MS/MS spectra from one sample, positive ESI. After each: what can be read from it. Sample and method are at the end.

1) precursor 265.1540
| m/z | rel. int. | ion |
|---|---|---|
| 115.0549 | 7 | C9H7+ |
| 117.0707 | 11 | C9H9+ |
| 118.0657 | 16 | C8H8N+ |
| 120.0820 | 4 |  |
| 130.0641 | 9 |  |
| 132.0811 | 10 | C9H10N+ |
| 160.0750 | 5 | C10H10NO+ |
| 219.1483 | 100 | C13H19N2O+ (CH2O2 lost) |
| 220.1522 | 11 |  |
| 265.1542 | 72 | C14H21N2O3+ (precursor) |
Best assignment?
Ion C14H21N2O3+, likely [M+H]+ of C14H20N2O3; structure open. Estimated probability 0.87. RT 3.9 min.

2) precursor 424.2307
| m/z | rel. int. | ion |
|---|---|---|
| 349.1995 | 12 | C18H30NaO5+ (C2H5NO2 lost) |
| 367.2076 | 9 |  |
| 368.2088 | 3 |  |
| 424.2310 | 100 | C20H35NNaO7+ (precursor) |
Identity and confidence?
Ion C20H35NNaO7+, likely [M+Na]+ of C20H35NO7; structure open. Another ion of the same compound would help confirm this. Estimated probability 0.85. RT 5.5 min.

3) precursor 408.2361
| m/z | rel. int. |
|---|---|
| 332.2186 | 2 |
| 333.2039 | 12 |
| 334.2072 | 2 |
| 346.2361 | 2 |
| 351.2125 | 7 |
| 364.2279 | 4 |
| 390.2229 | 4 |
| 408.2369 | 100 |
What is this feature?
Ion formula C20H35NNaO6+; adduct and structure open. Another ion of the same compound would help confirm this. RT 6.3 min.

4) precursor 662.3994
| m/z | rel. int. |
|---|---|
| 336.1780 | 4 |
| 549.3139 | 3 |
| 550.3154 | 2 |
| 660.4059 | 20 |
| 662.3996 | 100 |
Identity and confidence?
Ion formula C33H57N3NaO9+; adduct and structure open. RT 9.0 min.

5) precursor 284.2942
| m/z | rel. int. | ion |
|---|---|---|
| 102.0926 | 10 |  |
| 116.1077 | 7 | C6H14NO+ |
| 130.1234 | 4 | C7H16NO+ |
| 158.1525 | 3 |  |
| 172.1702 | 4 | C10H22NO+ |
| 284.2939 | 100 | C18H38NO+ (precursor) |
Annotation?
Ion C18H38NO+, likely [M+H]+ of C18H37NO; structure open. Estimated probability 0.91. RT 10.6 min.
Candidates for C18H37NO [M+H]+, with the chance of each: N-tridecylpentanamide, CCCCCCCCCCCCCNC(=O)CCCC, p=0.23; Dodecanamide, N-hexyl-, CCCCCCCCCCCC(=O)NCCCCCC, p=0.07; N-ethylpalmitamide, CCCCCCCCCCCCCCCC(=O)NCC, p=0.04; other, p=0.66

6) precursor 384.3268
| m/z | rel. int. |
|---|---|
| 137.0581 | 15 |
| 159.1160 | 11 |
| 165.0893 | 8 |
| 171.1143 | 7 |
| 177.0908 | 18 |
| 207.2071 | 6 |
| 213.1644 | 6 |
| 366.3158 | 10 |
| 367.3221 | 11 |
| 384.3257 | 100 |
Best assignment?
Tentative composition C26H42NO+. This scan alone may not settle the call. RT 10.9 min.

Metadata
Organism listed for the study: Homo sapiens
Acquired on: maXis
Title: Mattress Dust
Keywords: asthma
